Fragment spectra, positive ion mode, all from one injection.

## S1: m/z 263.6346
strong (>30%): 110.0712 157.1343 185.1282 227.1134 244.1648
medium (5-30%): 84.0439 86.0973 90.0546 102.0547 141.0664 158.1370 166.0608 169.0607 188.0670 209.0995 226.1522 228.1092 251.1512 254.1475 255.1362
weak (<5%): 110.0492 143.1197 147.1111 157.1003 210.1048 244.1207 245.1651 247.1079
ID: Formula: undetermined. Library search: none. tR 57 s.

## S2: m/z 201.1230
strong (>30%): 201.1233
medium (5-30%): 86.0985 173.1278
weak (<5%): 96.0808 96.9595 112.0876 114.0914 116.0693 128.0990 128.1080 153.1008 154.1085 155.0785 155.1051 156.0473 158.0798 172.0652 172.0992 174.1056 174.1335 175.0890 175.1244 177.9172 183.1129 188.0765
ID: Likely formula C9H16N2O3 ([M+H]+, ion C9H17N2O3+). Class: Carboxylic acids and derivatives. This scan alone may not settle the call. (p = 0.89). tR 53 s.
Peak formulas, by exact mass: m/z 201.1233 precursor; m/z 183.1129 C9H15N2O2+ (loss of H2O); m/z 173.1278 C8H17N2O2+ (loss of CO); m/z 158.0798 C7H12NO3+ (loss of C2H5N); m/z 153.1008 C8H13N2O+ (loss of CH4O2); m/z 128.1080 C7H14NO+ (loss of C2H3NO2); m/z 114.0914 C6H12NO+ (loss of C3H5NO2); m/z 96.0808 C6H10N+
Chance of each structure for C9H16N2O3 [M+H]+: CC(C)CC1N=C(O)C(CO)N=C1O 30%; Cyclo-(Ile-Ser), CCC(C)C1NC(=O)C(CO)NC1=O 24%; none of these 46%

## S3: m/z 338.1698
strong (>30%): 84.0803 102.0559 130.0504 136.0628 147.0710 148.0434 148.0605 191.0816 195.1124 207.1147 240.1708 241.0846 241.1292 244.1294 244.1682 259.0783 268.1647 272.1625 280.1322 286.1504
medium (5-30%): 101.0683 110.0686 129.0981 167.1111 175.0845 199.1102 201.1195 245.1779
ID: Fragments with one fitting formula: 102.0559 C4H8NO2+, 84.0803 C5H10N+. Possible markers: 84.0803 (lysine or pipecolate immonium). Tentative formulas, best first: C14H29NO6P+ (score 0.21, explains 90%); C16H24N3O5+ (score 0.14, explains 85%). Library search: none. tR 53 s.

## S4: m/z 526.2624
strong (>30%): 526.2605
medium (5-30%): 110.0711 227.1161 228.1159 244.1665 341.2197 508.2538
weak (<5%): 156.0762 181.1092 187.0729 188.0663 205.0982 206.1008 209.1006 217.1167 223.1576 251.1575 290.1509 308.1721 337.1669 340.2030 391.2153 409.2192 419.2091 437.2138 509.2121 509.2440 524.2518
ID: Tentatively CC(C)CC(NC(=O)CNC(=O)C(N)CCC(=O)O)C(=O)NC(Cc1cnc[nH]1)C(=O)NC(C)C(=O)O or a related isomer (C22H35N7O8, [M+H]+). This scan alone may not settle the call. (p = 0.51). tR 61 s.
Peak formulas, by exact mass: m/z 526.2605 precursor; m/z 508.2538 C22H34N7O7+ (loss of H2O); m/z 437.2138 C19H29N6O6+ (loss of C3H7NO2); m/z 419.2091 C17H31N4O8+; m/z 409.2192 C18H29N6O5+; m/z 391.2153 C16H31N4O7+; m/z 340.2030 C20H26N3O2+; m/z 251.1575 C10H23N2O5+; m/z 205.0982 C11H13N2O2+; m/z 181.1092 C8H13N4O+; m/z 156.0762 C6H10N3O2+; m/z 110.0711 C5H8N3+
Chance of each structure for C22H35N7O8 [M+H]+: CC(C)CC(NC(=O)CNC(=O)C(N)CCC(=O)O)C(=O)NC(Cc1cnc[nH]1)C(=O)NC(C)C(=O)O 22%; CCC(C)C(NC(=O)CNC(=O)C(N)CCC(=O)O)C(=O)NC(Cc1cnc[nH]1)C(=O)NC(C)C(=O)O (in silico) 3%; none of these 75%

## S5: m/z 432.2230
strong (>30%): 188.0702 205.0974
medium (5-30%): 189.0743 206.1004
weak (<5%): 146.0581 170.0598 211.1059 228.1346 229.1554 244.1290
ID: Tentatively CC(C)CC(NC(=O)C(N)CC(N)=O)C(=O)NC(Cc1c[nH]c2ccccc12)C(=O)O or a related isomer (C21H29N5O5, [M+H]+). Class: Polypeptides. (p = 0.52). tR 57 s.
Peak formulas, by exact mass: m/z 228.1346 C10H18N3O3+; m/z 205.0974 C11H13N2O2+; m/z 188.0702 C11H10NO2+
Chance of each structure for C21H29N5O5 [M+H]+: CC(C)CC(NC(=O)C(N)CC(N)=O)C(=O)NC(Cc1c[nH]c2ccccc12)C(=O)O 23%; CCC(C)C(NC(=O)C(N)CC(N)=O)C(=O)NC(Cc1c[nH]c2ccccc12)C(=O)O 7%; none of these 70%

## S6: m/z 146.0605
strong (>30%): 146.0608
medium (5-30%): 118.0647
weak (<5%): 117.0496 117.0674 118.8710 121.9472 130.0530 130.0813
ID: The ion is C9H8NO+. This scan alone may not settle the call. (p = 0.98). tR 61 s.
Peak formulas, by exact mass: m/z 146.0608 precursor; m/z 118.0647 C8H8N+ (loss of CO)

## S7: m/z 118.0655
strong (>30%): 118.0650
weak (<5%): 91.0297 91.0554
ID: The ion is C8H8N+. This scan alone may not settle the call. (p = 0.98). tR 69 s.
Peak formulas, by exact mass: m/z 118.0650 precursor; m/z 91.0554 C7H7+ (loss of HCN)

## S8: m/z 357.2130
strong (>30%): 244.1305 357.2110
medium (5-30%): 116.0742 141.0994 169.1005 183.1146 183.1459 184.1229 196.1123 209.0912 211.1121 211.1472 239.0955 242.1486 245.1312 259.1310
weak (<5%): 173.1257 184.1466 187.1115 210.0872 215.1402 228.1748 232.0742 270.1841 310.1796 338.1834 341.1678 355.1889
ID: Tentative composition C16H29N4O5+. This scan alone may not settle the call. (p = 0.72). tR 62 s.
Peak formulas, by exact mass: m/z 357.2110 precursor; m/z 242.1486 C11H20N3O3+; m/z 210.0872 C9H12N3O3+; m/z 209.0912 C10H13N2O3+; m/z 196.1123 C14H14N+; m/z 187.1115 C13H15O+; m/z 169.1005 C13H13+
Chance of each structure for C16H28N4O5 [M+H]+: Ile-Pro-Gln, CCC(C)C(N)C(=O)N1CCCC1C(=O)NC(CCC(N)=O)C(=O)O 20%; Leu-Pro-Gln, CC(C)CC(N)C(=O)N1CCCC1C(=O)NC(CCC(N)=O)C(=O)O 6%; none of these 74%

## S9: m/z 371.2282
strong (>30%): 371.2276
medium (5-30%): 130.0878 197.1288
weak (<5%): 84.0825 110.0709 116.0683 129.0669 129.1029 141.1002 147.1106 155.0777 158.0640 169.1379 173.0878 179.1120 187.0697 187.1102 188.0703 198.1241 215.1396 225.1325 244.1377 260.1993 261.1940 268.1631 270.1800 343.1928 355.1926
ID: Tentative composition C17H31N4O5+. This scan alone may not settle the call. (p = 0.79). tR 57 s.
Peak formulas, by exact mass: m/z 371.2276 precursor; m/z 270.1800 C13H24N3O3+; m/z 268.1631 C13H22N3O3+; m/z 225.1325 C10H17N4O2+; m/z 215.1396 C10H19N2O3+; m/z 198.1241 C9H16N3O2+; m/z 197.1288 C10H17N2O2+; m/z 188.0703 C11H10NO2+; m/z 187.0697 C7H11N2O4+; m/z 179.1120 C5H15N4O3+; m/z 141.1002 C7H13N2O+; m/z 130.0878 C6H12NO2+; m/z 129.1029 C6H13N2O+; m/z 129.0669 C5H9N2O2+; m/z 110.0709 C5H8N3+

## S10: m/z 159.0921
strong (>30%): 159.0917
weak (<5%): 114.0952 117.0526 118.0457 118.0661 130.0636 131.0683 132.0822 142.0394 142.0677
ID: Tentative composition C10H11N2+. tR 63 s.

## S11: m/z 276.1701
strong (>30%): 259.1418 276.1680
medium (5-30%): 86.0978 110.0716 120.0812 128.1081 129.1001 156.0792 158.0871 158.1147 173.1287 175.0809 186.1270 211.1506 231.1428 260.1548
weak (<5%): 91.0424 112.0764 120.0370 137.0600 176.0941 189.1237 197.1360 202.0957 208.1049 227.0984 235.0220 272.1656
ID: Tentative composition C15H22N3O2+. (p = 0.50). tR 53 s.
Peak formulas, by exact mass: m/z 276.1680 precursor; m/z 259.1418 C15H19N2O2+ (loss of NH3); m/z 202.0957 C11H12N3O+ (loss of C4H10O); m/z 186.1270 C13H16N+ (loss of C2H6N2O2); m/z 173.1287 C8H17N2O2+; m/z 156.0792 C11H10N+; m/z 137.0600 C8H9O2+; m/z 128.1081 C7H14NO+; m/z 120.0812 C8H10N+; m/z 112.0764 C6H10NO+; m/z 110.0716 C5H8N3+; m/z 86.0978 C5H12N+

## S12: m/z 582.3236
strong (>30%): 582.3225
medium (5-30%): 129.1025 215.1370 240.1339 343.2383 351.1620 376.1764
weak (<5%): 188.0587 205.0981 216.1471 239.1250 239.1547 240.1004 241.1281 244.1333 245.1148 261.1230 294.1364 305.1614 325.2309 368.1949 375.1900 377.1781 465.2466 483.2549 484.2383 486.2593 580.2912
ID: Likely formula C26H43N7O8 ([M+H]+, ion C26H44N7O8+). (p = 0.81). tR 64 s.
Peak formulas, by exact mass: m/z 582.3225 precursor; m/z 486.2593 C21H36N5O8+ (loss of C5H8N2); m/z 484.2383 C21H34N5O8+ (loss of C5H10N2); m/z 483.2549 C21H35N6O7+ (loss of C5H9NO); m/z 368.1949 C16H26N5O5+; m/z 343.2383 C21H31N2O2+; m/z 261.1230 C14H17N2O3+; m/z 240.1339 C11H18N3O3+; m/z 239.1547 C16H19N2+; m/z 205.0981 C11H13N2O2+; m/z 129.1025 C6H13N2O+
Chance of each structure for C26H43N7O8 [M+H]+: CC(C)C(NC(=O)C1CCCN1C(=O)C(CCCCN)NC(=O)C(CCC(N)=O)NC(=O)C1CCC(=O)N1)C(=O)O (in silico) 15%; none of these 85%

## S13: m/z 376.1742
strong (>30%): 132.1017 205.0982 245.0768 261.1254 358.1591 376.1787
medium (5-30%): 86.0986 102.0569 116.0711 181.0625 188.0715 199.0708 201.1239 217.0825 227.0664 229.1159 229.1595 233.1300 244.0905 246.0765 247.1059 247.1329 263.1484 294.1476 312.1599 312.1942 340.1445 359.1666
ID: Neutral losses: CH2O2 + H2O to 312.1599, C5H7NO3 to 247.1329. Fragments with one fitting formula: 116.0711 C5H10NO2+. Formula: undetermined. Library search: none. tR 69 s.

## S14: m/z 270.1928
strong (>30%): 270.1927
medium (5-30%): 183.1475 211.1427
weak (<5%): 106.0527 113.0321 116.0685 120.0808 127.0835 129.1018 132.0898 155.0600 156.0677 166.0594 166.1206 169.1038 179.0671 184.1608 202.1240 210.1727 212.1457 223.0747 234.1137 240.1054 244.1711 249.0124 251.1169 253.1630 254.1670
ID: Tentative composition C12H24N5O2+. This scan alone may not settle the call. (p = 0.70). tR 61 s.
Peak formulas, by exact mass: m/z 270.1927 precursor; m/z 253.1630 C12H21N4O2+ (loss of NH3); m/z 211.1427 C11H19N2O2+ (loss of CH5N3); m/z 129.1018 C6H13N2O+
Chance of each structure for C12H23N5O2 [M+H]+: cyclo(L-Leu-Arg), CC(C)CC1NC(=O)C(CCCNC(=N)N)NC1=O 24%; CCC(C)C1NC(=O)C(CCCNC(=N)N)NC1=O (in silico) 3%; none of these 73%

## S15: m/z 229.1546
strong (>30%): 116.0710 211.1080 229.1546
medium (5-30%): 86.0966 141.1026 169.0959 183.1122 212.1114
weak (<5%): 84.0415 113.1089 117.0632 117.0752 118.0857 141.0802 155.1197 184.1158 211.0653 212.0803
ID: Likely formula C11H20N2O3 ([M+H]+, ion C11H21N2O3+). (p = 0.93). tR 61 s.
Peak formulas, by exact mass: m/z 229.1546 precursor; m/z 183.1122 C9H15N2O2+ (loss of C2H6O); m/z 169.0959 C8H13N2O2+ (loss of C3H8O); m/z 141.1026 C7H13N2O+ (loss of C4H8O2); m/z 118.0857 C5H12NO2+; m/z 116.0710 C5H10NO2+; m/z 86.0966 C5H12N+

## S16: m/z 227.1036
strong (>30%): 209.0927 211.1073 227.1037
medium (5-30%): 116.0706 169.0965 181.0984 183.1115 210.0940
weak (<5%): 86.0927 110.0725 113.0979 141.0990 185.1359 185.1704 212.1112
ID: Tentative composition C10H15N2O4+. (p = 0.66). tR 50 s.
Peak formulas, by exact mass: m/z 227.1037 precursor; m/z 209.0927 C10H13N2O3+ (loss of H2O); m/z 183.1115 C9H15N2O2+ (loss of CO2); m/z 181.0984 C9H13N2O2+ (loss of CH2O2); m/z 169.0965 C8H13N2O2+ (loss of C2H2O2); m/z 116.0706 C5H10NO2+
Chance of each structure for C10H14N2O4 [M+H]+: Cyclo(Pro-Glu), O=C(O)CCC1NC(=O)C2CCCN2C1=O 35%; none of these 65%

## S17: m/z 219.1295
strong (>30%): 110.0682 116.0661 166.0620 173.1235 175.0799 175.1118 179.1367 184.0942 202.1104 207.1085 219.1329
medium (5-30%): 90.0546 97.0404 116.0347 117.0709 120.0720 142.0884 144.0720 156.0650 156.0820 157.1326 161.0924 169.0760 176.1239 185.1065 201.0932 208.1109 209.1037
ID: Possibly a dimer of the ion at 110.0682. Neutral losses: H2O + NH3 to 184.0942, HNCO to 176.1239, CH2O2 to 173.1235. Formula: undetermined. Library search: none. tR 53 s.

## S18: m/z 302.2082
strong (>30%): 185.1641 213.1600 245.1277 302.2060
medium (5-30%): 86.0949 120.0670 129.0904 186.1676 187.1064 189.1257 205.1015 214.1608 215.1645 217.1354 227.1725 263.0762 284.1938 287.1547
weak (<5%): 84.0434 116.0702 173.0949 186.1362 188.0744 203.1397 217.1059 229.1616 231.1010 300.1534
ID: Tentative composition C14H28N3O4+. (p = 0.68). tR 67 s.
Peak formulas, by exact mass: m/z 302.2060 precursor; m/z 284.1938 C14H26N3O3+ (loss of H2O); m/z 227.1725 C12H23N2O2+ (loss of C2H5NO2); m/z 217.1354 C13H17N2O+ (loss of CH11NO3); m/z 213.1600 C11H21N2O2+ (loss of C3H7NO2); m/z 203.1397 C9H19N2O3+ (loss of C5H9NO); m/z 187.1064 C8H15N2O3+; m/z 185.1641 C10H21N2O+; m/z 173.0949 C12H13O+; m/z 129.0904 C7H13O2+; m/z 120.0670 C4H10NO3+; m/z 116.0702 C5H10NO2+; m/z 86.0949 C5H12N+; m/z 84.0434 C4H6NO+

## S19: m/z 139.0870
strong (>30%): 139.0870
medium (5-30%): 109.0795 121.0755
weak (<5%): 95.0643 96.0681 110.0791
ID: Tentative composition C7H11N2O+. (p = 0.73). tR 63 s.
Peak formulas, by exact mass: m/z 139.0870 precursor; m/z 121.0755 C7H9N2+ (loss of H2O)

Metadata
Sample origin: Staphylococcus epidermidis
Mass spectrometer: maXis
Medium: Tryptic Soy Broth
Extract: methanol
Setting: healthy human skin isolate
Material: bacterial culture supernatant extract
Title: Staphylococcus healthy skin isolates
